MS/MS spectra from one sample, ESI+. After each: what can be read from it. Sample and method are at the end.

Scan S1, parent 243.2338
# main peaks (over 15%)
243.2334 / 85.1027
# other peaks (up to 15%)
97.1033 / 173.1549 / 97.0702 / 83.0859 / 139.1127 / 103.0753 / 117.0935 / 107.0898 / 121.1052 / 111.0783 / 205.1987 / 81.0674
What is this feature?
Tentative composition C15H31O2+. Eluted at 7.0 min.

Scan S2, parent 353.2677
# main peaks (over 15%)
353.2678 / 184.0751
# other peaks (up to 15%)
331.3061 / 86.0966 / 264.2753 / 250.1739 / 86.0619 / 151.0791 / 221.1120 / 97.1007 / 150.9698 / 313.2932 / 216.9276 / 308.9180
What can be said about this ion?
Low-mass fragments fit 97.1007 C7H13+, 86.0966 C5H12N+. Eluted at 7.0 min.

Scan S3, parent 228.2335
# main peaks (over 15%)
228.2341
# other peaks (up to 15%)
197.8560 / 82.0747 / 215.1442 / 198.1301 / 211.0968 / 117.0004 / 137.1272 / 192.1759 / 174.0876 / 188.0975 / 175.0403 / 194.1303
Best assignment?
Tentative composition C14H30NO+. This scan alone may not settle the call. Eluted at 7.1 min.

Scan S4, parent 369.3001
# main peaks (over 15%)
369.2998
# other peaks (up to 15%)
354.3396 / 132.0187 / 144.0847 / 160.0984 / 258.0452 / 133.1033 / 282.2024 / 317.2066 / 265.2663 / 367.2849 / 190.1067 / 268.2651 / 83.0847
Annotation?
Tentative composition C22H41O4+. This scan alone may not settle the call. Eluted at 7.1 min.

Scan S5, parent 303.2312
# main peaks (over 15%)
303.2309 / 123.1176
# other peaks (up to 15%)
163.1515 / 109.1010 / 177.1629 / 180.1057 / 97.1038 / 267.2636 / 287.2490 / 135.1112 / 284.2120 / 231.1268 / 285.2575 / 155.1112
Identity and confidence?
Composition C18H32NaO2+; not identified further. This ion alone may not settle the call. Eluted at 7.1 min.

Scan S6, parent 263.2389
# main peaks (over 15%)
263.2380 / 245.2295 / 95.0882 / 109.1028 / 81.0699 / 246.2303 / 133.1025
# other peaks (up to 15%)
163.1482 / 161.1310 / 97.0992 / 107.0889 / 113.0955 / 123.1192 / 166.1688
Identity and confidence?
Composition C18H31O+; not identified further. This scan alone may not settle the call. Eluted at 7.1 min.

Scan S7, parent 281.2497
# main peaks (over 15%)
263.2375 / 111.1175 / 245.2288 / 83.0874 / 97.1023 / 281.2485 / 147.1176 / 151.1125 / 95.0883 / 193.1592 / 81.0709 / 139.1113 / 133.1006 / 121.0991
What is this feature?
Tentatively the lipid FA 18:2 (C18H32O2, [M+H]+). Confidence 0.54. Eluted at 7.2 min.
Annotated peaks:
81.0709 = C6H9+
97.1023 = C7H13+
111.1175 = C8H15+
133.1006 = C10H13+
139.1113 = C9H15O+
147.1176 = C11H15+
151.1125 = C10H15O+
193.1592 = C13H21O+
263.2375 = C18H31O+
281.2485 = C18H33O2+ precursor

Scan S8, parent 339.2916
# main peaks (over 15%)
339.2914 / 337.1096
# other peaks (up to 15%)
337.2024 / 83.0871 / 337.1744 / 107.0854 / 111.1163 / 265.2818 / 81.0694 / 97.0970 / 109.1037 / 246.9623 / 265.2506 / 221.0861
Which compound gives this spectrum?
Composition C21H39O3+; not identified further. This scan alone may not settle the call. Eluted at 7.2 min.

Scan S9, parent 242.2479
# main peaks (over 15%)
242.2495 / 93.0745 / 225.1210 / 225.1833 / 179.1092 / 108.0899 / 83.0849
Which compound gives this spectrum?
Tentative composition C15H32NO+. This scan alone may not settle the call. Eluted at 7.4 min.

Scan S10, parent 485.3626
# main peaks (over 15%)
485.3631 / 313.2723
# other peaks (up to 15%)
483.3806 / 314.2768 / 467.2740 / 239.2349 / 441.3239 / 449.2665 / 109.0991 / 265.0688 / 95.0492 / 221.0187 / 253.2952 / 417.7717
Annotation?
Tentative composition C31H49O4+. This scan alone may not settle the call. Eluted at 7.4 min.

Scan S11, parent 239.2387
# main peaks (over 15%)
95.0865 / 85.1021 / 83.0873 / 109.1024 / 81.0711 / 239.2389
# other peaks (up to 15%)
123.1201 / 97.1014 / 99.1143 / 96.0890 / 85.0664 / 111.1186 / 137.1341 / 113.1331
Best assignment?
Likely formula C16H32O2 ([M+H-H2O]+, ion C16H31O+). Class: Fatty Acyls. This scan alone may not settle the call. Confidence 0.81. Eluted at 7.5 min.
Structure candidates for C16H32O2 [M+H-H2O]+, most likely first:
38% Palmitic acid, CCCCCCCCCCCCCCCC(=O)O
3% 2,3-dimethyltetradecanoic acid, CCCCCCCCCCCC(C)C(C)C(=O)O
59% something else
Annotated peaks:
81.0711 = C6H9+
85.1021 = C6H13+
95.0865 = C7H11+
97.1014 = C7H13+
109.1024 = C8H13+
113.1331 = C8H17+
239.2389 = C16H31O+ precursor

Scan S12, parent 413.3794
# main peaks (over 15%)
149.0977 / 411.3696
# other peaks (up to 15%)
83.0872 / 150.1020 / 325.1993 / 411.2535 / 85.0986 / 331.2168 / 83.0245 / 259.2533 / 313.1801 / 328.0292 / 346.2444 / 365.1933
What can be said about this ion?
Tentative composition C29H49O+. Some main peaks are unassigned, so the spectrum may be mixed. Eluted at 7.5 min.

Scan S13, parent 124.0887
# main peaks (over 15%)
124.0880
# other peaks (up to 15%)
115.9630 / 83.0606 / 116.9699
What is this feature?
Tentative composition C6H10N3+. Eluted at 7.6 min.

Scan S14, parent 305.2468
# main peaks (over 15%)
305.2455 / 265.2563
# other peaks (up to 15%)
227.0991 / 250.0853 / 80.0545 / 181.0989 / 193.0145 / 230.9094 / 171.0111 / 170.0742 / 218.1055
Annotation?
Tentative composition C20H33O2+. This scan alone may not settle the call. Eluted at 7.6 min.

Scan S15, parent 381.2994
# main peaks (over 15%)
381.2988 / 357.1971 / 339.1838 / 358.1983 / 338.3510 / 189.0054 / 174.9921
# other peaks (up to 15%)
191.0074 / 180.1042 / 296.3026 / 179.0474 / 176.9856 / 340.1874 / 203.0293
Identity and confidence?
Tentative composition C23H41O4+. This scan alone may not settle the call. Some main peaks are unassigned, so the spectrum may be mixed. Eluted at 7.6 min.

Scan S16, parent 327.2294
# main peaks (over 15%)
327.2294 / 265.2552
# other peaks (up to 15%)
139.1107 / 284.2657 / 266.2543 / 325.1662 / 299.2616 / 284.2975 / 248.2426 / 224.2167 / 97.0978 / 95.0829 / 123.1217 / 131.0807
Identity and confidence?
Tentative composition C20H32NaO2+. This ion alone may not settle the call. Eluted at 7.6 min.

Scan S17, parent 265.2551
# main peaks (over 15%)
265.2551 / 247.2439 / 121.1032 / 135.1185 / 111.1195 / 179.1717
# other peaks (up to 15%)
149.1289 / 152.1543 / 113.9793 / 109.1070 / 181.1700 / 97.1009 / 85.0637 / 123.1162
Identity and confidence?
Composition C18H33O+; not identified further. This scan alone may not settle the call. Eluted at 7.6 min.

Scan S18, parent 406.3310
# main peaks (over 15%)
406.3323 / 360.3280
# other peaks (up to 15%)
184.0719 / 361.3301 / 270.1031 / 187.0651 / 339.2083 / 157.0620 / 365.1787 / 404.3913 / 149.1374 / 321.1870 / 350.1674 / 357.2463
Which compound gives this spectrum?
Tentative composition C25H44NO3+. Eluted at 7.6 min.

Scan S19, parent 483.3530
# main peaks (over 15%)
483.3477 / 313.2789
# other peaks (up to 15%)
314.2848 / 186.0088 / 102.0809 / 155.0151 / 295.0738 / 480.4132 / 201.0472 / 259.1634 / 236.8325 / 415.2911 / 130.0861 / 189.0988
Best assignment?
Mass differences fit C5H8 to 415.2911. Eluted at 7.6 min.

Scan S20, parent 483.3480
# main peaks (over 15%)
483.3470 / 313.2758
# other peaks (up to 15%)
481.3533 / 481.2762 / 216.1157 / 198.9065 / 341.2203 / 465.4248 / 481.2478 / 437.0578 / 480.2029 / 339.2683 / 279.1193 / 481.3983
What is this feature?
Tentative composition C31H47O4+. Eluted at 7.6 min.

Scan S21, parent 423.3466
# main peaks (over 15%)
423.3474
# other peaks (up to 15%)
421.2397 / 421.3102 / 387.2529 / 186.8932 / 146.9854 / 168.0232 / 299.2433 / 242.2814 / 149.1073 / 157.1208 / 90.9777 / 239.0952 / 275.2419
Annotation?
Tentative composition C24H48NaO4+. This ion alone may not settle the call. Eluted at 7.7 min.

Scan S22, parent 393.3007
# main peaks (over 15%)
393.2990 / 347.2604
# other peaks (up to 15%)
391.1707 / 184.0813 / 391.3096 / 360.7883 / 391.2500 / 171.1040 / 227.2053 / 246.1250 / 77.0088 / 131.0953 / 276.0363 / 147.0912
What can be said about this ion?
Tentative composition C24H41O4+. This scan alone may not settle the call. Eluted at 7.7 min.

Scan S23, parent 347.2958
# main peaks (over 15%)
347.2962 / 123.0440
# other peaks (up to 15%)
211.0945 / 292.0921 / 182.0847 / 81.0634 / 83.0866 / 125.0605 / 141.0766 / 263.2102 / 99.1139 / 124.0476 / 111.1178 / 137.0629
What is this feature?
Tentative composition C23H39O2+. This scan alone may not settle the call. Confidence 0.75. Eluted at 7.7 min.
Structure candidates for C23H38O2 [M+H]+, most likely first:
10% 4-[(Z)-heptadec-10-enyl]benzene-1,2-diol, CCCCCCC=CCCCCCCCCCc1ccc(O)c(O)c1
4% 5-(heptadec-12-enyl)resorcinol, CCCCC=CCCCCCCCCCCCc1cc(O)cc(O)c1
4% 5-[(Z)-heptadec-8-enyl]benzene-1,3-diol, CCCCCCCCC=CCCCCCCCc1cc(O)cc(O)c1
82% something else
Annotated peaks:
83.0866 = C6H11+
111.1178 = C8H15+
123.0440 = C7H7O2+
125.0605 = C7H9O2+
347.2962 = C23H39O2+ precursor

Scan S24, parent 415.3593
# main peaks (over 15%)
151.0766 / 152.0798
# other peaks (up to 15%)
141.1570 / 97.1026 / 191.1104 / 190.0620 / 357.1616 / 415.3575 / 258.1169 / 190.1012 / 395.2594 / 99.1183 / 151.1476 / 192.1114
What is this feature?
Tentative composition C28H47O2+. This scan alone may not settle the call. Confidence 0.69. Eluted at 7.7 min.
Structure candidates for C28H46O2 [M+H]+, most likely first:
10% CC(C)=CCCC(C)CCCC(C)CCCC1(C)CCc2cc(O)c(C)c(C)c2O1
6% CC(=CCCC(C)CCCC1(C)CCc2cc(O)c(C)c(C)c2O1)CCCC(C)C
6% dehydro-gamma-tocopherol, Cc1c(O)cc2c(c1C)OC(C)(CCCC(C)CCCC(C)CCCC(C)C)C=C2
5% CC(=CCCC1(C)CCc2cc(O)c(C)c(C)c2O1)CCCC(C)CCCC(C)C
5% CC(=CCCC(C)CCCC1(C)CCc2c(C)c(O)cc(C)c2O1)CCCC(C)C
68% something else
Annotated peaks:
151.0766 = C9H11O2+
151.1476 = C11H19+
415.3575 = C28H47O2+ precursor

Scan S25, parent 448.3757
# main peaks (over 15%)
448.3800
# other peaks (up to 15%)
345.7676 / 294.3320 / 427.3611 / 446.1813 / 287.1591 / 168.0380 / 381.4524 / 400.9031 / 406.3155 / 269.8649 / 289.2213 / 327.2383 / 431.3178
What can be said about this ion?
Tentative composition C28H50NO3+. This scan alone may not settle the call. Eluted at 7.7 min.

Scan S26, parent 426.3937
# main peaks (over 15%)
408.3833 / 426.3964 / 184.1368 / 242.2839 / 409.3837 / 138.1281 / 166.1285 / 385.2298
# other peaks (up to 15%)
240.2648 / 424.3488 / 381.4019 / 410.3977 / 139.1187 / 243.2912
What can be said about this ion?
Composition C26H52NO3+; not identified further. This scan alone may not settle the call. Confidence 0.95. Eluted at 7.7 min.
Annotated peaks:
138.1281 = C9H16N+
242.2839 = C16H36N+
408.3833 = C26H50NO2+
426.3964 = C26H52NO3+ precursor

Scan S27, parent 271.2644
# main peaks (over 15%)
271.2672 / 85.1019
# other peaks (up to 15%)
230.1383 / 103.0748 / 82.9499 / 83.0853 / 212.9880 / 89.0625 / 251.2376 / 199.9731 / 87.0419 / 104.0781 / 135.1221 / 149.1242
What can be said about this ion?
Low-mass fragments fit 85.1019 C6H13+, 83.0853 C6H11+. Eluted at 7.7 min.

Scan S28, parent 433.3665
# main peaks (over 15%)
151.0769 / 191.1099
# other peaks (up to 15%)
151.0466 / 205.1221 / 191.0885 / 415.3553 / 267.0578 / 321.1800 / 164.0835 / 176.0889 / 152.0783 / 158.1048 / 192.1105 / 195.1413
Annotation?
Tentative composition C28H49O3+. Some main peaks are unassigned, so the spectrum may be mixed. Eluted at 7.8 min.

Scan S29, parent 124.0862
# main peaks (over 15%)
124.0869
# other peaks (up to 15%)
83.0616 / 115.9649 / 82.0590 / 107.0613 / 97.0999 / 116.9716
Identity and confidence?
Composition C6H10N3+; not identified further. Eluted at 7.8 min.

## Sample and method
Organism: Homo sapiens
Acquired on: impact
Study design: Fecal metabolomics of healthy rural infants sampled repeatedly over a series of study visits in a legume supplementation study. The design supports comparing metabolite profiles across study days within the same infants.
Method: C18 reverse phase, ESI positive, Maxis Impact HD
Clinical group: healthy
Extract: ethanol-water (9:1)
Time: day 0
Material: feces
Title: Malawi Legume Study
